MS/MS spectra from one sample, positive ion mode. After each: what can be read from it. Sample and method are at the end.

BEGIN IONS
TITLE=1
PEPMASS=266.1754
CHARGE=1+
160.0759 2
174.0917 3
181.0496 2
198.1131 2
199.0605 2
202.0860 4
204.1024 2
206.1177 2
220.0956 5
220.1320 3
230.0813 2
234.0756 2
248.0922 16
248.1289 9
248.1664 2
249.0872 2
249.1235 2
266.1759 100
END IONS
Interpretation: The ion is C15H24NO3+. A better scan would help confirm this. tR 2.6 min.

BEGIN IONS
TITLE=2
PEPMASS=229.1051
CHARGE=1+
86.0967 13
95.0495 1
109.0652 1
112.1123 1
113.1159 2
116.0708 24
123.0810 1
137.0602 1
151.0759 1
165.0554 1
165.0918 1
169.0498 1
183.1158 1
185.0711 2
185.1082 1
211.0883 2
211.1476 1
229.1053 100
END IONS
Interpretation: Fragments with one fitting formula: 86.0967 C5H12N+. tR 2.6 min.

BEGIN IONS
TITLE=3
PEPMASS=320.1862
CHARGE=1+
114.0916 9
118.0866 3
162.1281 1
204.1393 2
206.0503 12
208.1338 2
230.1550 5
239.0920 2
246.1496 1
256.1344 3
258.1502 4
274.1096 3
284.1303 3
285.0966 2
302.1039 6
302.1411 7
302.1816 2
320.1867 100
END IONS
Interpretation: The ion is C18H26NO4+. A better scan would help confirm this. tR 2.6 min.

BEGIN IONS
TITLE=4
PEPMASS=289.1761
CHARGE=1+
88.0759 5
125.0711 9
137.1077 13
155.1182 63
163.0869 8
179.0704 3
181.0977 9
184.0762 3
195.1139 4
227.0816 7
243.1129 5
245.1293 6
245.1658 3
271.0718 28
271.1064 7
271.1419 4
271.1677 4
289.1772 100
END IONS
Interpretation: Ion formula probably C13H25N2O5+. Another ion of the same compound would help confirm this. Confidence 0.70. tR 2.6 min.
Fragment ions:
- m/z 289.1772 C13H25N2O5+ precursor
- m/z 195.1139 C10H15N2O2+ (loss of C3H10O3)
- m/z 179.0704 C10H11O3+
- m/z 155.1182 C8H15N2O+
- m/z 137.1077 C8H13N2+
- m/z 125.0711 C6H9N2O+
- m/z 88.0759 C4H10NO+

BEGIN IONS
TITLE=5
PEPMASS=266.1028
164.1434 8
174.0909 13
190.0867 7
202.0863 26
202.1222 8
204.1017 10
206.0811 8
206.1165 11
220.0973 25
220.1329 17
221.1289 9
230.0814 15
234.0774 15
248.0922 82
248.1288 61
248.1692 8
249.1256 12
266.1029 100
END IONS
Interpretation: C13H16NO5+; most likely C13H15NO5 as [M+H]+. No structure assigned. Confidence 0.85. tR 2.7 min.
Fragment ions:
- m/z 266.1029 C13H16NO5+ precursor
- m/z 248.0922 C13H14NO4+ (loss of H2O)
- m/z 234.0774 C12H12NO4+ (loss of CH4O)
- m/z 230.0814 C13H12NO3+ (loss of 2 H2O)
- m/z 220.0973 C12H14NO3+ (loss of CH2O2)
- m/z 206.0811 C11H12NO3+ (loss of C2H4O2)
- m/z 204.1017 C12H14NO2+ (loss of CH2O3)
- m/z 202.0863 C12H12NO2+ (loss of CH2O2 + H2O)
- m/z 190.0867 C11H12NO2+ (loss of C2H4O3)
- m/z 174.0909 C11H12NO+ (loss of C2H4O4)

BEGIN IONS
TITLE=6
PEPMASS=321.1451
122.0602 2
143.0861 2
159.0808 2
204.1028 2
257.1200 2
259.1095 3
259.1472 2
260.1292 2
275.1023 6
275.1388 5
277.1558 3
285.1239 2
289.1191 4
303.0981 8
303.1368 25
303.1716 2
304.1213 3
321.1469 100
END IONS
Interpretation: Ion formula probably C16H21N2O5+. A better scan would help confirm this. tR 2.7 min.

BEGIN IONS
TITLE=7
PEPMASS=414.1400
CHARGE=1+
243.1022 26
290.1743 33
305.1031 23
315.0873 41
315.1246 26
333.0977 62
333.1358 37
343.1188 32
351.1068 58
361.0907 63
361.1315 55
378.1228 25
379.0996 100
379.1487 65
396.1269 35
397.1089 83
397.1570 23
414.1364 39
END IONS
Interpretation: The ion is C18H24NO10+. tR 2.7 min.

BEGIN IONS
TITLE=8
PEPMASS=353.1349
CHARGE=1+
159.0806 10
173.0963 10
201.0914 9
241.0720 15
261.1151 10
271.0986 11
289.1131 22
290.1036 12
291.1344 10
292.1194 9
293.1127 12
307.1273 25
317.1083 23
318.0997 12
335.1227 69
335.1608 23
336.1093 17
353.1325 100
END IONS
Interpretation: Ion formula probably C16H21N2O7+. tR 2.7 min.

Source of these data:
Source given for the study: environmental samples
Mass spectrometer: Q Exactive
Material: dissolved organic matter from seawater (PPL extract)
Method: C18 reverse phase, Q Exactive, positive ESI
Extract: solid phase extraction (PPL), methanol
Dataset: Lab ETNP 2017 and 2018
Keywords: DOM, marine metabolomes
